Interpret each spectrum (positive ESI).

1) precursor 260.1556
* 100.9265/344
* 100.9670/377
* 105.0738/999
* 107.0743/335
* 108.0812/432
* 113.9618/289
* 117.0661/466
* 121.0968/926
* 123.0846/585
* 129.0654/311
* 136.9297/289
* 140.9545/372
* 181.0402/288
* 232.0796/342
No formula scored well. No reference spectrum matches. Retention 9.5 min.

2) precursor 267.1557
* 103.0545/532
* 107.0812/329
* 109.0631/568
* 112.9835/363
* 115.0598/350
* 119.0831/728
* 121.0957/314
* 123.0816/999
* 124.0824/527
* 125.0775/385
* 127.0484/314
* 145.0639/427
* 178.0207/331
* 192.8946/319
Small ions: 107.0812 C3H11N2O2+. No formula scored well. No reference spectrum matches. Retention 9.5 min.

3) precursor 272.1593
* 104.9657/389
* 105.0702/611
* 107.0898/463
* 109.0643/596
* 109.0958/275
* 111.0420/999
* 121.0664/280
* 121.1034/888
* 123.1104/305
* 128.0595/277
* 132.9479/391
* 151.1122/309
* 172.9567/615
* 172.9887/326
Small ions: 105.0702 C8H9+. No formula scored well. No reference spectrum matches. Retention 9.6 min.

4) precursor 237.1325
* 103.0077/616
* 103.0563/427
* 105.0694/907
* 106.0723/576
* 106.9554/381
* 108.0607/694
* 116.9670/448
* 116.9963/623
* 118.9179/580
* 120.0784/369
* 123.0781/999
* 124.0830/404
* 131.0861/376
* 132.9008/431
Small ions: 131.0861 C10H11+. No formula scored well. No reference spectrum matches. Retention 9.7 min.

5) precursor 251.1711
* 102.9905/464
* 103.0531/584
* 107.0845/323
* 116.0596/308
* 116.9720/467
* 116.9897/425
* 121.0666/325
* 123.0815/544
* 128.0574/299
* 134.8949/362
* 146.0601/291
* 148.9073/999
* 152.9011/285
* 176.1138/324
No formula scored well. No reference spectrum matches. Retention 9.8 min.

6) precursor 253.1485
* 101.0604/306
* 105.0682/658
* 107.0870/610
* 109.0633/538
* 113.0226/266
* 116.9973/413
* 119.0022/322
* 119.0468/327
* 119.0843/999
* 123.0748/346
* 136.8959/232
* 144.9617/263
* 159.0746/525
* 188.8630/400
No formula scored well. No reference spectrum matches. Retention 9.8 min.

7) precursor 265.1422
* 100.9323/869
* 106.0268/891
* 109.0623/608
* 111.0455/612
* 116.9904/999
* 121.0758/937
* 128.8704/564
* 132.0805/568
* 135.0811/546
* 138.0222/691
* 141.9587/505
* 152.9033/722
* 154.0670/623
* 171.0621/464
Small ions: 132.0805 C9H10N+, 121.0758 C7H9N2+. No formula scored well. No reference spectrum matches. Retention 9.9 min.

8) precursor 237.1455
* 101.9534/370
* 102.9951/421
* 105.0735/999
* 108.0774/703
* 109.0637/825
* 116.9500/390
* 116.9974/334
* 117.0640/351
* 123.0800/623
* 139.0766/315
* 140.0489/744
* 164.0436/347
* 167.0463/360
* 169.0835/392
Mass differences fit C5H8 to 169.0835. No formula scored well. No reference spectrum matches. Retention 10.0 min.

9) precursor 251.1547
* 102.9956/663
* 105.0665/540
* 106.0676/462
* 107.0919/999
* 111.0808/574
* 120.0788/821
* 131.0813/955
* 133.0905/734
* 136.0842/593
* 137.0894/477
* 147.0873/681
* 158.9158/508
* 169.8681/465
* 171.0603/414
Small ions: 131.0813 C5H11N2O2+. No formula scored well. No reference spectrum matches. Retention 10.0 min.

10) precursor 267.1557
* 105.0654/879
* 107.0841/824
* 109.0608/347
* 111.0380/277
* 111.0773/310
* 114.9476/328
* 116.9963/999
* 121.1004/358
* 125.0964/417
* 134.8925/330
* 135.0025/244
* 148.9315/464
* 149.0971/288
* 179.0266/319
Small ions: 125.0964 C8H13O+. No formula scored well. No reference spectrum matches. Retention 10.0 min.

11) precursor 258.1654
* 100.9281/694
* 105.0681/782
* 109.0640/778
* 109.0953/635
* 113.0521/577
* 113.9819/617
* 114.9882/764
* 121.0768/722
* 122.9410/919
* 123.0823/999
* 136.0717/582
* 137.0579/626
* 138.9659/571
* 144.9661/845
No formula scored well. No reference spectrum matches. Retention 10.1 min.

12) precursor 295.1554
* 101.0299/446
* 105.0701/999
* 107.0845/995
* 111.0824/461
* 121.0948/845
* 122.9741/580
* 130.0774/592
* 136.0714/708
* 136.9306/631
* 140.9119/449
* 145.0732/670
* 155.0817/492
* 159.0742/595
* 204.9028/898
Tentative composition C16H23O5+. A better scan would help confirm this. Some main peaks are unassigned, so the spectrum may be mixed. Retention 10.3 min.

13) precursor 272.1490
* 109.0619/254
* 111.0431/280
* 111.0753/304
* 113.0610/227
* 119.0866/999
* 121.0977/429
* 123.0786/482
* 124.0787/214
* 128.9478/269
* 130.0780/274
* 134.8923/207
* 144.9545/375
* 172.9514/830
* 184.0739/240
Small ions: 121.0977 C4H13N2O2+. No formula scored well. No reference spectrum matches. Retention 10.3 min.

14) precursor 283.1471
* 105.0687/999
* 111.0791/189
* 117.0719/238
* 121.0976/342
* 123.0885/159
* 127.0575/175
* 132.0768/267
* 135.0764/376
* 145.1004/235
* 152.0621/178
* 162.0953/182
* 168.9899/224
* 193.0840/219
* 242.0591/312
Small ions: 121.0976 C4H13N2O2+. No formula scored well. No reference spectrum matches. Retention 10.4 min.

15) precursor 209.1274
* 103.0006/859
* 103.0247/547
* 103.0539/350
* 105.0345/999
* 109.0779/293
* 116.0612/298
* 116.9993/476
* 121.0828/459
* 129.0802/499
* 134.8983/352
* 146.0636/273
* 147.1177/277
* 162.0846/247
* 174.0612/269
Small ions: 103.0539 C8H7+. No formula scored well. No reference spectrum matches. Retention 10.5 min.

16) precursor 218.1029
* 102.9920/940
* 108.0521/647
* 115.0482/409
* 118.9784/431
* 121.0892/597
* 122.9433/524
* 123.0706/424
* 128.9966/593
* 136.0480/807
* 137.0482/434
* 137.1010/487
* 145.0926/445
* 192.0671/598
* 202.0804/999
No formula scored well. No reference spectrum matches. Retention 10.6 min.

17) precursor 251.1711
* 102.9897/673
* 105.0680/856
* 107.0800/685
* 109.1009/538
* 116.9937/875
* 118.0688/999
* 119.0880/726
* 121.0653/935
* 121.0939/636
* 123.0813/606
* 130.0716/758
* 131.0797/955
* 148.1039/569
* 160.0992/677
Small ions: 109.1009 C8H13+. No formula scored well. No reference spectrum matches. Retention 10.7 min.

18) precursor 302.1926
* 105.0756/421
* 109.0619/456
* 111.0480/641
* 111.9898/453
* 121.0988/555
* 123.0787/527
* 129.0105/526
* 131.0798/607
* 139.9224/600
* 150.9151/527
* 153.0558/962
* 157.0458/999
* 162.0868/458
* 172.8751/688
No formula scored well. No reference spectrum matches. Retention 10.7 min.

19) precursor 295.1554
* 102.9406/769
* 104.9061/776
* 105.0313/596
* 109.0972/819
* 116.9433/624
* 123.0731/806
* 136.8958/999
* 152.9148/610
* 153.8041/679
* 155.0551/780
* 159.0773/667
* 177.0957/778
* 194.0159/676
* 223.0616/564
No formula scored well. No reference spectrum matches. Retention 10.8 min.

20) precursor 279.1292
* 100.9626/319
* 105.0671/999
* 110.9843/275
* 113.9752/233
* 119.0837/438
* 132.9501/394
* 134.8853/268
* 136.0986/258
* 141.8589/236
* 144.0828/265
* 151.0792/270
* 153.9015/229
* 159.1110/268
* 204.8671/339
No formula scored well. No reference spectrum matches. Retention 10.8 min.

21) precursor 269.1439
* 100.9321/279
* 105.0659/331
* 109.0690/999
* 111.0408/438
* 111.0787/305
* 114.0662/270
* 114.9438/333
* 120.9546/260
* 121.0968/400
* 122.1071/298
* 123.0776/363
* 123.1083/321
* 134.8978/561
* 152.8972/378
Small ions: 121.0968 C4H13N2O2+, 114.0662 C4H8N3O+, 105.0659 C3H9N2O2+. No formula scored well. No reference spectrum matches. Retention 10.9 min.

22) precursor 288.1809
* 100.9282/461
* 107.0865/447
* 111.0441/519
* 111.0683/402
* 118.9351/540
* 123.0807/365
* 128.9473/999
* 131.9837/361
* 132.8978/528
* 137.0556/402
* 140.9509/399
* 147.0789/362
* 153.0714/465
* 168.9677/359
Small ions: 111.0441 C6H7O2+. No formula scored well. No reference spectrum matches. Retention 11.0 min.

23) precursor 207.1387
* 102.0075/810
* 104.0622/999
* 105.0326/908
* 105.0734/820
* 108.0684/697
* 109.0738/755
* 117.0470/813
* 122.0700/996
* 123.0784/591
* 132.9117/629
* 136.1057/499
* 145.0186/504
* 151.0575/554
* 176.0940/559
No formula scored well. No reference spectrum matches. Retention 11.0 min.

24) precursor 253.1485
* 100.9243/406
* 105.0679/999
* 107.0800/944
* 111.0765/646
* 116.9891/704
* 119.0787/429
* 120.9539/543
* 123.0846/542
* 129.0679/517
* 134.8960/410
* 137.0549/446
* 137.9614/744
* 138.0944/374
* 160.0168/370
No formula scored well. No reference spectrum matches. Retention 11.1 min.

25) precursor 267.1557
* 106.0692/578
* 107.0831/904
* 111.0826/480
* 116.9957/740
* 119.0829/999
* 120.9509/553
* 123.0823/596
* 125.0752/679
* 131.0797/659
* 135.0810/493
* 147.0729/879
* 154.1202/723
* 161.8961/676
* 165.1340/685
No formula scored well. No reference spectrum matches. Retention 11.1 min.

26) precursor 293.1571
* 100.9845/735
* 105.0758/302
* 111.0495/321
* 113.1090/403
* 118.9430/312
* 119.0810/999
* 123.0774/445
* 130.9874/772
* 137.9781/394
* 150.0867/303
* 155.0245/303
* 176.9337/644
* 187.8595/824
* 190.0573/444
No formula scored well. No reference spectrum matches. Retention 11.2 min.

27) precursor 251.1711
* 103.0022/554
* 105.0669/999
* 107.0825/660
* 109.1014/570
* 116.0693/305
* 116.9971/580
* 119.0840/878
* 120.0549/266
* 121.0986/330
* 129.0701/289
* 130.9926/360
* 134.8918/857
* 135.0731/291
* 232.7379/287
No formula scored well. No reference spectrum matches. Retention 11.3 min.

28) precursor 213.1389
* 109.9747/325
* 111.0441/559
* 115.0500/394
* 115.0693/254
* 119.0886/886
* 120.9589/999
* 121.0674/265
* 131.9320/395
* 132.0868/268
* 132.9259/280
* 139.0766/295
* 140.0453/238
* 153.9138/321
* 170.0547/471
No formula scored well. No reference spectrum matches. Retention 11.5 min.

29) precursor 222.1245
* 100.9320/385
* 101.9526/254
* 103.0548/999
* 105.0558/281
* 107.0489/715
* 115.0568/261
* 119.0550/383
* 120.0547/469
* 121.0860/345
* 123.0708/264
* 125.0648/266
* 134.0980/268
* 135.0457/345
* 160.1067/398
Small ions: 107.0489 C7H7O+. No formula scored well. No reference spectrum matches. Retention 11.5 min.

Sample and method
Listed for the study as a whole: rat, mouse
Mass spectrometer: 6530 QTOF/MS
Preparation in this study: Plasma samples from orally dosed animals analysed by LC-MS/MS on an Agilent 6530 QTOF.
Sample: time: 4 h; material: plasma
Data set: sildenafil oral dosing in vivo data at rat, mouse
Tags: sildenafil, in vivo, oral dosing, rat, mouse
